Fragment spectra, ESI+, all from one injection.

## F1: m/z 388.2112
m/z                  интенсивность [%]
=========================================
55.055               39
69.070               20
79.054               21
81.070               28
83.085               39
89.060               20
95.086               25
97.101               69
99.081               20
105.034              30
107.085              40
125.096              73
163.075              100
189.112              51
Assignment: The ion is C22H30NO5+. A better scan would help confirm this. Confidence 0.93. Observed at 6.7 min.
Fragment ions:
55.055: C4H7+
69.070: C5H9+
79.054: C6H7+
81.070: C6H9+
83.085: C6H11+
95.086: C7H11+
97.101: C7H13+
99.081: C6H11O+
105.034: C7H5O+
107.085: C8H11+
163.075: C10H11O2+
189.112: C9H17O4+

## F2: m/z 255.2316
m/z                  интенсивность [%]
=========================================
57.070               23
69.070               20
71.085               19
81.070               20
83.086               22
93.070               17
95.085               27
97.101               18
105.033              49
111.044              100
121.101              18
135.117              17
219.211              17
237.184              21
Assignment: The ion is C16H31O2+. Class: Fatty Acyls. Confidence 1.00. Observed at 6.7 min.
Fragment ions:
57.070: C4H9+
69.070: C5H9+
71.085: C5H11+
81.070: C6H9+
83.086: C6H11+
93.070: C7H9+
95.085: C7H11+
97.101: C7H13+
135.117: C10H15+
219.211: C16H27+ (loss of 2 H2O)

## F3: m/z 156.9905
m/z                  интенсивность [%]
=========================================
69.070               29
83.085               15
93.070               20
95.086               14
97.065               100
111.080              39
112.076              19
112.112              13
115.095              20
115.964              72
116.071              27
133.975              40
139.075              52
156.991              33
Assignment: Unassigned. Observed at 6.7 min.

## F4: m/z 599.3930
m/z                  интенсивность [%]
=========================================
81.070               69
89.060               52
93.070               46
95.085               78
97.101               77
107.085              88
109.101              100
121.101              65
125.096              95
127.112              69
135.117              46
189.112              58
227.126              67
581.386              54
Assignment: Low-mass fragments fit 135.117 C10H15+, 127.112 C8H15O+, 109.101 C8H13+, 107.085 C8H11+, 97.101 C7H13+, 95.085 C7H11+, 93.070 C7H9+, 89.060 C4H9O2+, 81.070 C6H9+. Commonly read as 89.060 (polyethylene glycol unit), though other structures fit. Observed at 6.7 min.

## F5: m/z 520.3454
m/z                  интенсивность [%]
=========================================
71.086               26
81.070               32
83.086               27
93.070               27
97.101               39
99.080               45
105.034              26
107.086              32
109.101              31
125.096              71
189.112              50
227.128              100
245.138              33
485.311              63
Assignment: Low-mass fragments fit 109.101 C8H13+, 107.086 C8H11+, 99.080 C6H11O+, 97.101 C7H13+, 93.070 C7H9+, 83.086 C6H11+, 81.070 C6H9+, 71.086 C5H11+. Observed at 6.7 min.

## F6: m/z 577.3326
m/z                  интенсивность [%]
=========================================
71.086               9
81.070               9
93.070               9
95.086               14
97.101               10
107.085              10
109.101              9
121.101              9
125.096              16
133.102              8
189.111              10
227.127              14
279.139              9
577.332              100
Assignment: Tentative composition C30H50NaO9+. A better scan would help confirm this. Confidence 0.68. Observed at 6.7 min.
Fragment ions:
71.086: C5H11+
81.070: C6H9+
93.070: C7H9+
95.086: C7H11+
97.101: C7H13+
107.085: C8H11+
109.101: C8H13+
133.102: C10H13+
189.111: C9H17O4+
227.127: C12H19O4+
279.139: C19H19O2+
577.332: precursor

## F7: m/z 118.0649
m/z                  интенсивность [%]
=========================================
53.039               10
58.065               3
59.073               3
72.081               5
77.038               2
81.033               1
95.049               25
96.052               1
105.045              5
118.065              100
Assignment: Tentative composition C8H8N+. Observed at 6.7 min.

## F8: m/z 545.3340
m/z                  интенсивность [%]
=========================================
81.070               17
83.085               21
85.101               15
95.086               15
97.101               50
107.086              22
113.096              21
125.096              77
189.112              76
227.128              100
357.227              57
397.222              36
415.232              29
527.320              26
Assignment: Tentative composition C28H49O10+. Observed at 6.7 min.
Fragment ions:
81.070: C6H9+
83.085: C6H11+
85.101: C6H13+
95.086: C7H11+
97.101: C7H13+
107.086: C8H11+
113.096: C7H13O+
189.112: C9H17O4+
227.128: C12H19O4+
357.227: C19H33O6+
397.222: C21H33O7+
415.232: C21H35O8+
527.320: C28H47O9+ (loss of H2O)

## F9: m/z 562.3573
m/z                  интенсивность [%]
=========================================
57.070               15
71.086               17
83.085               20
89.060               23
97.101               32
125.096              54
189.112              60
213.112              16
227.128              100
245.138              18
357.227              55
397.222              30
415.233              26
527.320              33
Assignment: Tentative composition C28H52NO10+. Observed at 6.7 min.
Fragment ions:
57.070: C4H9+
71.086: C5H11+
83.085: C6H11+
89.060: C4H9O2+
97.101: C7H13+
189.112: C9H17O4+
213.112: C11H17O4+
227.128: C12H19O4+
245.138: C12H21O5+
357.227: C19H33O6+
415.233: C21H35O8+
527.320: C28H47O9+ (loss of H2O + NH3)

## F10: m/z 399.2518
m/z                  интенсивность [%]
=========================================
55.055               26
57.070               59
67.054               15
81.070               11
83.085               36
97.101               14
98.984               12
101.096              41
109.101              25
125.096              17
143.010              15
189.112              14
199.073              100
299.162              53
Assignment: Likely Tri(butoxyethyl)phosphate, CCCCOCCOP(=O)(OCCOCCCC)OCCOCCCC (C18H39O7P, [M+H]+). Class: Organic phosphoric acids and derivatives. Confidence 0.76. Observed at 6.7 min.
Candidates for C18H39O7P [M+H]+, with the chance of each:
Tri(butoxyethyl)phosphate, CCCCOCCOP(=O)(OCCOCCCC)OCCOCCCC (0.76)
something else (0.24)
Fragment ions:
55.055: C4H7+
57.070: C4H9+ from *CCCC
67.054: C5H7+
81.070: C6H9+
83.085: C6H11+
97.101: C7H13+
98.984: H4O4P+
101.096: C6H13O+ from *CCOCCCC
109.101: C8H13+
143.010: C2H8O5P+
189.112: C9H17O4+
199.073: C6H16O5P+
299.162: C12H28O6P+ from *OP(=O)(OCCOCCCC)OCCOCCCC

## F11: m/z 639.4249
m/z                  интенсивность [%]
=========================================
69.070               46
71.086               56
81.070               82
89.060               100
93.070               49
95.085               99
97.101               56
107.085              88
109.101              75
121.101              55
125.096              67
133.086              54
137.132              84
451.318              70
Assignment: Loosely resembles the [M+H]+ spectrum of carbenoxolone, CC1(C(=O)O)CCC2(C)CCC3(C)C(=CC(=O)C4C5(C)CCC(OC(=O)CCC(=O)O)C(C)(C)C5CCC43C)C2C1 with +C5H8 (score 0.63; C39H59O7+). Low-mass fragments fit 137.132 C10H17+, 133.086 C6H13O3+, 109.101 C8H13+, 107.085 C8H11+, 97.101 C7H13+, 95.085 C7H11+, 93.070 C7H9+, 89.060 C4H9O2+, 81.070 C6H9+, 71.086 C5H11+, 69.070 C5H9+. Commonly read as 133.086 (polyethylene glycol unit), 89.060 (polyethylene glycol unit), though other structures fit. Observed at 6.8 min.

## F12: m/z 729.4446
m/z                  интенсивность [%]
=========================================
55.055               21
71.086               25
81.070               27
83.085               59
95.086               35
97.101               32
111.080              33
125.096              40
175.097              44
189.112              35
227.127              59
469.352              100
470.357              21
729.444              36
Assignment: Formula candidates: C42H62N2NaO7+, score 0.10. Low-mass fragments fit 111.080 C7H11O+, 97.101 C7H13+, 95.086 C7H11+, 83.085 C6H11+, 81.070 C6H9+, 71.086 C5H11+, 55.055 C4H7+. Observed at 6.8 min.

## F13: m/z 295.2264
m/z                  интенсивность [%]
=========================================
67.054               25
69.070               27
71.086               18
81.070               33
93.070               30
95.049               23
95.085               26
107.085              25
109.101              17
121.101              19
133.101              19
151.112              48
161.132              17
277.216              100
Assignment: Likely formula C18H30O3 ([M+H]+, ion C18H31O3+). Class: Fatty Acyls. Confidence 0.99. Observed at 6.8 min.
Fragment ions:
67.054: C5H7+
69.070: C5H9+
71.086: C5H11+
81.070: C6H9+
93.070: C7H9+
95.049: C6H7O+
95.085: C7H11+
107.085: C8H11+
109.101: C8H13+
133.101: C10H13+
151.112: C10H15O+
161.132: C12H17+
277.216: C18H29O2+ (loss of H2O)

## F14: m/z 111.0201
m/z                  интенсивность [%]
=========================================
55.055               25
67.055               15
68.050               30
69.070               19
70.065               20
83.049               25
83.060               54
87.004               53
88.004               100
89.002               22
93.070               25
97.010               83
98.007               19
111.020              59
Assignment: No annotation. Observed at 6.8 min.

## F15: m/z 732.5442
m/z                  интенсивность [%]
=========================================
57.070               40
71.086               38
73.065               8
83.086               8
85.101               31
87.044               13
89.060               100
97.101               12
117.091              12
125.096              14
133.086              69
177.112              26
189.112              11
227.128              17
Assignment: Likely formula C36H74O13 ([M+NH4]+, ion C36H78NO13+). Class: Organooxygen compounds. Confidence 0.88. Observed at 6.9 min.
Candidates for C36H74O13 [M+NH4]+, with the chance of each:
CCCCCCCCCCCCOCCOCCOCCOCCOCCOCCOCCOCCOCCOCCOCCOCCO (0.46)
something else (0.54)
Fragment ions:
57.070: C4H9+
71.086: C5H11+
73.065: C4H9O+
83.086: C6H11+
85.101: C6H13+
87.044: C4H7O2+
89.060: C4H9O2+
97.101: C7H13+
117.091: C6H13O2+
133.086: C6H13O3+
177.112: C8H17O4+
189.112: C9H17O4+
227.128: C12H19O4+

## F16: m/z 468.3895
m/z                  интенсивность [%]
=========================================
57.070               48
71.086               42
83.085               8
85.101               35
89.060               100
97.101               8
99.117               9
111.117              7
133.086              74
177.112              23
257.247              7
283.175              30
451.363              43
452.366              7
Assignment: Tentatively Hexaethylene glycol monododecyl ether, CCCCCCCCCCCCOCCOCCOCCOCCOCCOCCO or a related isomer (C24H50O7, [M+NH4]+). Class: Organooxygen compounds. Confidence 0.57. Observed at 6.9 min.
Candidates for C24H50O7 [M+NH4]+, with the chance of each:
Hexaethylene glycol monododecyl ether, CCCCCCCCCCCCOCCOCCOCCOCCOCCOCCO (0.57)
something else (0.43)
Fragment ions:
57.070: C4H9+
71.086: C5H11+
83.085: C6H11+
85.101: C6H13+
97.101: C7H13+
99.117: C7H15+
111.117: C8H15+
257.247: C16H33O2+
283.175: C12H27O7+
451.363: C24H51O7+ (loss of NH3)

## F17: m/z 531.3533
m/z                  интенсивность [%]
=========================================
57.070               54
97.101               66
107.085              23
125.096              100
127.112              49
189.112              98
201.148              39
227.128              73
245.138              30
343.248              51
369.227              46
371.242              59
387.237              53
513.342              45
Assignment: Tentative composition C28H51O9+. Observed at 6.9 min.
Fragment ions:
57.070: C4H9+
97.101: C7H13+
107.085: C8H11+
127.112: C8H15O+
189.112: C9H17O4+
201.148: C11H21O3+
227.128: C12H19O4+
245.138: C12H21O5+
343.248: C19H35O5+
369.227: C20H33O6+
371.242: C20H35O6+
387.237: C20H35O7+
513.342: C28H49O8+ (loss of H2O)

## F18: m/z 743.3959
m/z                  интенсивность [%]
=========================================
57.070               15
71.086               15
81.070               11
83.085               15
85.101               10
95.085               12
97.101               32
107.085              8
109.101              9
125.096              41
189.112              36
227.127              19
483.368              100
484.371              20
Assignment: Tentatively the lipid PI 25:1;O2 (C34H63O15P, [M+H]+). Confidence 0.65. Observed at 7.0 min.
Fragment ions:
57.070: C4H9+
71.086: C5H11+
81.070: C6H9+
83.085: C6H11+
85.101: C6H13+
95.085: C7H11+
97.101: C7H13+
107.085: C8H11+
109.101: C8H13+
189.112: C9H17O4+
227.127: C12H19O4+
483.368: C28H51O6+

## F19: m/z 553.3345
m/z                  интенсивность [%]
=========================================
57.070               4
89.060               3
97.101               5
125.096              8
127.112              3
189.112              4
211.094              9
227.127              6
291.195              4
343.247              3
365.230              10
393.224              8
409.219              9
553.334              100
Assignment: Tentative composition C28H50NaO9+. Observed at 7.0 min.
Fragment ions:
57.070: C4H9+
89.060: C4H9O2+
97.101: C7H13+
127.112: C8H15O+
189.112: C9H17O4+
211.094: C9H16NaO4+
227.127: C12H19O4+
291.195: C18H27O3+
343.247: C19H35O5+
365.230: C19H34NaO5+
393.224: C20H34NaO6+
409.219: C20H34NaO7+
553.334: precursor

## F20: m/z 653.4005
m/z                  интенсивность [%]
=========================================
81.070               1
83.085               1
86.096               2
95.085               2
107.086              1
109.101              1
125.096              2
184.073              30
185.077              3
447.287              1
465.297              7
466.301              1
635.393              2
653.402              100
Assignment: Low-mass fragments fit 95.085 C7H11+, 86.096 C5H12N+. Observed at 7.0 min.

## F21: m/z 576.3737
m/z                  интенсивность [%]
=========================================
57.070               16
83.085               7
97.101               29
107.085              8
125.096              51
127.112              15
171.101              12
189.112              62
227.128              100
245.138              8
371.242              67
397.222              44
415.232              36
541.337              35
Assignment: Tentative composition C29H54NO10+. Observed at 7.0 min.
Fragment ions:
57.070: C4H9+
83.085: C6H11+
97.101: C7H13+
107.085: C8H11+
127.112: C8H15O+
171.101: C9H15O3+
189.112: C9H17O4+
227.128: C12H19O4+
245.138: C12H21O5+
371.242: C20H35O6+
415.232: C21H35O8+
541.337: C29H49O9+ (loss of H2O + NH3)

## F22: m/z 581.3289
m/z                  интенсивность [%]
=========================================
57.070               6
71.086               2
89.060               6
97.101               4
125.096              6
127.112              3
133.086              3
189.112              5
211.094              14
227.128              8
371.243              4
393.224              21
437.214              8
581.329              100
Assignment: Tentative composition C29H50NaO10+. Observed at 7.0 min.
Fragment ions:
57.070: C4H9+
71.086: C5H11+
89.060: C4H9O2+
97.101: C7H13+
127.112: C8H15O+
133.086: C6H13O3+
189.112: C9H17O4+
211.094: C9H16NaO4+
227.128: C12H19O4+
371.243: C20H35O6+
393.224: C20H34NaO6+
437.214: C21H34NaO8+
581.329: precursor

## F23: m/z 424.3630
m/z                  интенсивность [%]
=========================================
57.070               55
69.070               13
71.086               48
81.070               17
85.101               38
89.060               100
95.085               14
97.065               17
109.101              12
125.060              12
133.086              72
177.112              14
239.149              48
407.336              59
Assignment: Tentatively Laureth-5, CCCCCCCCCCCCOCCOCCOCCOCCOCCO or a related isomer (C22H46O6, [M+NH4]+). Confidence 0.66. Observed at 7.0 min.
Candidates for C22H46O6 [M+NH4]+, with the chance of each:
Laureth-5, CCCCCCCCCCCCOCCOCCOCCOCCOCCO (0.66)
CCCCCC(C)CCCCCOCCOCCOCCOCCOCCO (0.07)
CCCCCCCCC(C)CCOCCOCCOCCOCCOCCO (0.06)
CCCCCCC(C)CCCCOCCOCCOCCOCCOCCO (0.03)
something else (0.18)
Fragment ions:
57.070: C4H9+
69.070: C5H9+
71.086: C5H11+
81.070: C6H9+
85.101: C6H13+
95.085: C7H11+
97.065: C6H9O+
109.101: C8H13+
125.060: C7H9O2+
239.149: C10H23O6+
407.336: C22H47O6+ (loss of NH3)

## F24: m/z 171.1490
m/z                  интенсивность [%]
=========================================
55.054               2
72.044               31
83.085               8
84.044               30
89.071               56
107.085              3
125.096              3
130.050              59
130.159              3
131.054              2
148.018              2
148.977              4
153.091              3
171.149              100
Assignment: Likely formula C9H18N2O ([M+H]+, ion C9H19N2O+). Confidence 0.91. Observed at 7.0 min.
Candidates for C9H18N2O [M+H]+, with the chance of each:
3-Cyclohexyl-1,1-dimethylurea, CN(C)C(=O)NC1CCCCC1 (0.14)
something else (0.86)
Fragment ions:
55.054: C4H7+
72.044: C3H6NO+ (loss of C6H13N)
83.085: C6H11+ (loss of C3H8N2O)
84.044: C4H6NO+ (loss of C5H13N)
89.071: C3H9N2O+ (loss of C6H10)
107.085: C8H11+ (loss of CH8N2O)
171.149: precursor

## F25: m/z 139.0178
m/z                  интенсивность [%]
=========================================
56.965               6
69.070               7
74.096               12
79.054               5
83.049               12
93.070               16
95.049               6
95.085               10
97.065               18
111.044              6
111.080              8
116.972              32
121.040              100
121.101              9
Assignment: Unknown. Observed at 7.0 min.

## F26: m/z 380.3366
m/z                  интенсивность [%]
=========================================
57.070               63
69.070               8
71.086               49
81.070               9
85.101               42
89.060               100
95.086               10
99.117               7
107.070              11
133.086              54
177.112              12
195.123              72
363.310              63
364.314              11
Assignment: Likely 3,6,9,12-Tetraoxatetracosan-1-ol, CCCCCCCCCCCCOCCOCCOCCOCCO or a close isomer (C20H42O5, [M+NH4]+). Class: Organooxygen compounds. Confidence 0.77. Observed at 7.0 min.
Candidates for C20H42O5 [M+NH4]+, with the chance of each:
3,6,9,12-Tetraoxatetracosan-1-ol, CCCCCCCCCCCCOCCOCCOCCOCCO (0.77)
2-[2-[2-[2-(5-methylundecoxy)ethoxy]ethoxy]ethoxy]ethanol, CCCCCCC(C)CCCCOCCOCCOCCOCCO (0.05)
something else (0.18)
Fragment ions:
57.070: C4H9+
69.070: C5H9+
71.086: C5H11+
81.070: C6H9+
85.101: C6H13+
95.086: C7H11+
99.117: C7H15+
107.070: C4H11O3+
195.123: C8H19O5+
363.310: C20H43O5+ (loss of NH3)

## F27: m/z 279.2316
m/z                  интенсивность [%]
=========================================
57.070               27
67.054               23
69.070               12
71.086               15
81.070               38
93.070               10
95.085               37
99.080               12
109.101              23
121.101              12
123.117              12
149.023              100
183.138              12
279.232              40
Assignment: The ion is C18H31O2+. Class: Fatty Acyls. Confidence 1.00. Observed at 7.0 min.
Fragment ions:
57.070: C4H9+
67.054: C5H7+
69.070: C5H9+
71.086: C5H11+
81.070: C6H9+
93.070: C7H9+
95.085: C7H11+
99.080: C6H11O+
109.101: C8H13+
123.117: C9H15+
183.138: C11H19O2+ (loss of C7H12)
279.232: precursor

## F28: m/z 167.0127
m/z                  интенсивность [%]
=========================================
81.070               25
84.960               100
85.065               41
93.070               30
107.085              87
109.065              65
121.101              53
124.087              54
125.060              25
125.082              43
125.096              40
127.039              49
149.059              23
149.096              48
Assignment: Likely calcium adduct ion: CaC5H7N2O2+. A better scan would help confirm this. Confidence 0.87. Observed at 7.0 min.

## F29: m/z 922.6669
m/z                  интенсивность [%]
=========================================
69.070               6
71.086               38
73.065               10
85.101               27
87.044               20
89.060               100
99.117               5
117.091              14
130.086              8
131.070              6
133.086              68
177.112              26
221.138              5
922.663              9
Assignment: Likely formula C45H92O17 ([M+NH4]+, ion C45H96NO17+). Class: Organooxygen compounds. Confidence 0.84. Observed at 7.1 min.
Candidates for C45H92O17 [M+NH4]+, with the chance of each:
CCCCCCCCCCCCCOCCOCCOCCOCCOCCOCCOCCOCCOCCOCCOCCOCCOCCOCCOCCOCCO (0.41)
CC(C)CCCCCCCCCCOCCOCCOCCOCCOCCOCCOCCOCCOCCOCCOCCOCCOCCOCCOCCOCCO (0.03)
something else (0.56)
Fragment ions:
69.070: C5H9+
71.086: C5H11+
73.065: C4H9O+
85.101: C6H13+
87.044: C4H7O2+
89.060: C4H9O2+
99.117: C7H15+
117.091: C6H13O2+
131.070: C6H11O3+
133.086: C6H13O3+
177.112: C8H17O4+
221.138: C10H21O5+
922.663: precursor

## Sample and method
Source given for the study: built environment
Mass spectrometer: Q Exactive
Preparation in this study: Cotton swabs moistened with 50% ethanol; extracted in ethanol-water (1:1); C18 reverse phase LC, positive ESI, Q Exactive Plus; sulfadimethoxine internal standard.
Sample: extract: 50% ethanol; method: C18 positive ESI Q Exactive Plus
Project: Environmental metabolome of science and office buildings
